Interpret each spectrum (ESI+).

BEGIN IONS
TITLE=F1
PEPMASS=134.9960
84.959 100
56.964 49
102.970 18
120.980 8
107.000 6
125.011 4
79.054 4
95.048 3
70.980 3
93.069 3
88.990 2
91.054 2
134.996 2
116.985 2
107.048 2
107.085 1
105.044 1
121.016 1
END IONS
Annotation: Probably not a sample metabolite as such: calcium adduct ion, CaC2H7O4+. Estimated probability 0.78. RT = 382 s

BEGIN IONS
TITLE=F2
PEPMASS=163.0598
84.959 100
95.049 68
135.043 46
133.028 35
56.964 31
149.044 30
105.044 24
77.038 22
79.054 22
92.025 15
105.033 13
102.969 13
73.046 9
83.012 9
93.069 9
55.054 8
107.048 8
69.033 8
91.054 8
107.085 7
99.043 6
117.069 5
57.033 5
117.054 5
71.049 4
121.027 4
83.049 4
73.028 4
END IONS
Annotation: Ion formula probably C6H11O5+. Some main peaks are unassigned, so the spectrum may be mixed. RT = 382 s

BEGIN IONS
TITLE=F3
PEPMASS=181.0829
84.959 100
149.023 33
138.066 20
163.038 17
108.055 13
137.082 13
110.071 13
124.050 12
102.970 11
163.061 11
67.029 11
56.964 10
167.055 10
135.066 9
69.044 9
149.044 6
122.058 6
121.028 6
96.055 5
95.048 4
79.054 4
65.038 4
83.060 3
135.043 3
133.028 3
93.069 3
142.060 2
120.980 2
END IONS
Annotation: By mass alone: 138.066 C6H8N3O+, 137.082 C6H9N4+, 135.066 C6H7N4+, 124.050 C5H6N3O+, 110.071 C5H8N3+, 108.055 C5H6N3+. RT = 384 s

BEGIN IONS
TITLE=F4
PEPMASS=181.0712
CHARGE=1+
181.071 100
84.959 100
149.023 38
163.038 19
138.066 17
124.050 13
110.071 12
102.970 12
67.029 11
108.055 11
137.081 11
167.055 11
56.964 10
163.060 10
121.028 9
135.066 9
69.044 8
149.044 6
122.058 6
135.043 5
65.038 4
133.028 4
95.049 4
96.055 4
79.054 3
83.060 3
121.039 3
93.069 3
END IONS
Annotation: Ion formula C7H9N4O2+; adduct and structure open. This scan alone may not settle the call. RT = 385 s

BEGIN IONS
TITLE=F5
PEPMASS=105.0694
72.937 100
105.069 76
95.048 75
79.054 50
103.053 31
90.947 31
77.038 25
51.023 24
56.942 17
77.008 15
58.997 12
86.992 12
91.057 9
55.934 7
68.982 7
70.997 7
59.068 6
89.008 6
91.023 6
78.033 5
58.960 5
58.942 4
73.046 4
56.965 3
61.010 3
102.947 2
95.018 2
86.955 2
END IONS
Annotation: Ion formula probably C8H9+. RT = 388 s

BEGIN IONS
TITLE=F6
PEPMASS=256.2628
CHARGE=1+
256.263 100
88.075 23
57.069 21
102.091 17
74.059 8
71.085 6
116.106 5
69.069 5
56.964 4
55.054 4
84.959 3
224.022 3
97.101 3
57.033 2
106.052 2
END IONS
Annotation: [M+H]+ of C16H33NO; probably Palmitamide, CCCCCCCCCCCCCCCC(N)=O or a near isomer. Likely class: Fatty Acyls. Estimated probability 0.85. RT = 384 s.
Candidates for C16H33NO [M+H]+, with the chance of each: 85% Palmitamide, CCCCCCCCCCCCCCCC(N)=O | 15% something else
Fragment ions: 256.263 C16H34NO+ precursor | 116.106 C6H14NO+ (C10H20 lost) | 102.091 C5H12NO+ (C11H22 lost) | 97.101 C7H13+ (C9H21NO lost) | 88.075 C4H10NO+ (C12H24 lost) | 74.059 C3H8NO+ (C13H26 lost) | 71.085 C5H11+ (C11H23NO lost) | 69.069 C5H9+ (C11H25NO lost) | 57.069 C4H9+ (C12H25NO lost) | 57.033 C3H5O+ (C13H29N lost) | 55.054 C4H7+

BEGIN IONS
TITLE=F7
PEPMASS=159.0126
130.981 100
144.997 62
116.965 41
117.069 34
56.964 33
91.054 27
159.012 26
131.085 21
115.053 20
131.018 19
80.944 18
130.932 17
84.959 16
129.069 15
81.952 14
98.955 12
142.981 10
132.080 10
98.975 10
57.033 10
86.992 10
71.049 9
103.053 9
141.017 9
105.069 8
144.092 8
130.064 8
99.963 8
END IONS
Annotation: Mass differences fit CO to 131.018, C2H4 to 130.981, C3H6 to 116.965. By mass alone: 71.049 C4H7O+, 57.033 C3H5O+. RT = 389 s

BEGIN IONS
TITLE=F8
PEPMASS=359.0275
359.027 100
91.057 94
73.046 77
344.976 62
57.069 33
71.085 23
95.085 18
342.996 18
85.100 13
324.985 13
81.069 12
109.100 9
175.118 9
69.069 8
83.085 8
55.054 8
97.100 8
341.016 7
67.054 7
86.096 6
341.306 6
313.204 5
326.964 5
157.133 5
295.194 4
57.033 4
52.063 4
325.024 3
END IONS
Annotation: By mass alone: 109.100 C8H13+, 97.100 C7H13+, 95.085 C7H11+, 86.096 C5H12N+, 85.100 C6H13+, 83.085 C6H11+, 81.069 C6H9+, 71.085 C5H11+, 69.069 C5H9+, 67.054 C5H7+, 57.069 C4H9+, 55.054 C4H7+. RT = 389 s

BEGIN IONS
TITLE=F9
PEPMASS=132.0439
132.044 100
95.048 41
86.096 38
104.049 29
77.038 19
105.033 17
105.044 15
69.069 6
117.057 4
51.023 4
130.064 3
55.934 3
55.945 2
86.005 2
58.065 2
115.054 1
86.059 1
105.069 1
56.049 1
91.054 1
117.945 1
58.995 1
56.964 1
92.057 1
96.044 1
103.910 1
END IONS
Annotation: Ion formula probably C8H6NO+. This spectrum alone may not be enough to confirm it. RT = 386 s

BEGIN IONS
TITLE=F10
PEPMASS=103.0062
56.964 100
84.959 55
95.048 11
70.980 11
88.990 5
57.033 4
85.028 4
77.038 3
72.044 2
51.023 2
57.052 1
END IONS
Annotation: Likely inorganic or metal-containing ion. Estimated probability 0.80. RT = 385 s

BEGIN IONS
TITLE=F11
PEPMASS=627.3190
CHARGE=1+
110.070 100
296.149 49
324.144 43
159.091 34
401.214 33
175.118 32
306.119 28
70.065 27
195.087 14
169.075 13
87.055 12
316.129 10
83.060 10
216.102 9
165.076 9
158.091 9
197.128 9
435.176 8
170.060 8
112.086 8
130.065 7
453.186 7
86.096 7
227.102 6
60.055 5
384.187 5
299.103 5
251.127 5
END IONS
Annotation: Ion C25H43N10O9+, likely [M+H]+ of C25H42N10O9; structure open. This scan alone may not settle the call. Estimated probability 0.92. RT = 382 s.
Fragment ions: 453.186 C22H25N6O5+ (C3H18N4O4 lost) | 324.144 C17H18N5O2+ | 316.129 C17H14N7+ | 306.119 C14H12N9+ | 296.149 C16H18N5O+ | 227.102 C11H11N6+ | 197.128 C10H17N2O2+ | 195.087 C10H13NO3+• | 175.118 C6H15N4O2+ | 170.060 C11H8NO+ | 169.075 C11H9N2+ | 165.076 C7H9N4O+ | 159.091 C10H11N2+ | 158.091 C6H12N3O2+ | 130.065 C9H8N+ | 112.086 C5H10N3+ | 110.070 C5H8N3+ | 87.055 C3H7N2O+ | 86.096 C5H12N+ | 83.060 C4H7N2+ | 70.065 C4H8N+

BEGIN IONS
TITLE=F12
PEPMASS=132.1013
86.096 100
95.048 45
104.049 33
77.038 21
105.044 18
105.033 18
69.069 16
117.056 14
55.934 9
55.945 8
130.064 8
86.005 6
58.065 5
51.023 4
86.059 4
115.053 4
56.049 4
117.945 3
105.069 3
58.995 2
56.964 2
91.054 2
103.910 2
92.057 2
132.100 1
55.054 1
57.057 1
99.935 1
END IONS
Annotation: Ion C6H14NO2+, likely [M+H]+ of C6H13NO2; structure open. RT = 388 s

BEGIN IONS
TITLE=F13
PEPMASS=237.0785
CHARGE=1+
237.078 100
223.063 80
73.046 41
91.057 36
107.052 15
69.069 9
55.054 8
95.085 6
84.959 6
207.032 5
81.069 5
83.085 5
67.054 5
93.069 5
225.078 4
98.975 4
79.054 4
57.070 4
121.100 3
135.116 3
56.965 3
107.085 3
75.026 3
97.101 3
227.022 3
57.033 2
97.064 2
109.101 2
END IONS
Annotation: Likely siloxane background ion. Estimated probability 0.95. RT = 388 s

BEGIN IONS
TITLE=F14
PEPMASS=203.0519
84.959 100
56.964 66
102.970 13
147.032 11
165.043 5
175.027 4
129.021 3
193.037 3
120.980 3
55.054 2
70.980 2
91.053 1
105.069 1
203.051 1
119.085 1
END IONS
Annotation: Probably not a sample metabolite as such: calcium adduct ion, CaC6H15N2OS+. Estimated probability 0.61. RT = 385 s

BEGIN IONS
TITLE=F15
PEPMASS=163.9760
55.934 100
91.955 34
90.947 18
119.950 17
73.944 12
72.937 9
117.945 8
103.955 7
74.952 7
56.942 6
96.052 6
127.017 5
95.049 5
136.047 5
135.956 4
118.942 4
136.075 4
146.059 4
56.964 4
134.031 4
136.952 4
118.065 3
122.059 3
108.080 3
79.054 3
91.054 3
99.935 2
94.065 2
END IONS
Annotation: Likely inorganic or metal-containing ion. Estimated probability 0.80. RT = 386 s

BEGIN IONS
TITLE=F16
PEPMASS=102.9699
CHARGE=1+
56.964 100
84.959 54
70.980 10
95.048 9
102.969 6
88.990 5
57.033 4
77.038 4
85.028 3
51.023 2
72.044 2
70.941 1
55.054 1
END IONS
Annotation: Probably not a sample metabolite as such: calcium adduct ion, CaCH3O3+. Estimated probability 0.91. RT = 382 s

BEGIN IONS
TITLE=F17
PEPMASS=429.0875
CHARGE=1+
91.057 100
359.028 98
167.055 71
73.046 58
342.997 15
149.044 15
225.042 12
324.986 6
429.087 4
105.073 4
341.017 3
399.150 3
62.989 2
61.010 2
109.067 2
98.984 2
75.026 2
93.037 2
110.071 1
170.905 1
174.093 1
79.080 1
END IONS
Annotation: Likely siloxane background ion. Estimated probability 0.95. RT = 383 s

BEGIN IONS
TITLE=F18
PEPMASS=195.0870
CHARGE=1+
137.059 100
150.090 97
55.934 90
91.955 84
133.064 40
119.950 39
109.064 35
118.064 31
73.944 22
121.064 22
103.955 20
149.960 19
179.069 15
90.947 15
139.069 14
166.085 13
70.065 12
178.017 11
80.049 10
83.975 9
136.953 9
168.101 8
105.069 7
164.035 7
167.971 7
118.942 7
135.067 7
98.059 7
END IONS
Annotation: Ion formula probably C8H11N4O2+. RT = 385 s

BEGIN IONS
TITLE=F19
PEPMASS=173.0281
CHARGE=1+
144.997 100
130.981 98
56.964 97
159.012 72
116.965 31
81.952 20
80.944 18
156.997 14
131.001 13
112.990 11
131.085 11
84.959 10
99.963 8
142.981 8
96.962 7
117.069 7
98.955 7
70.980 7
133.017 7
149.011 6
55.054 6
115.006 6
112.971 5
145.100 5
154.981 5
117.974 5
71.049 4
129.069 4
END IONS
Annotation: Likely inorganic or metal-containing ion. This scan alone may not settle the call. Estimated probability 0.78. RT = 381 s

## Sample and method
Source: Homo sapiens
Acquired on: Orbitrap Fusion Lumos
Preparation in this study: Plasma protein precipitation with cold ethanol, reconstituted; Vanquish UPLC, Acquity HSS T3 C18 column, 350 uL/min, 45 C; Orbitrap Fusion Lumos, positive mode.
This injection: group: suite 3 material C; extract: cold ethanol protein precipitation; material: plasma (NIST RM 8231 suite); method: C18 HSS T3, positive mode
Title: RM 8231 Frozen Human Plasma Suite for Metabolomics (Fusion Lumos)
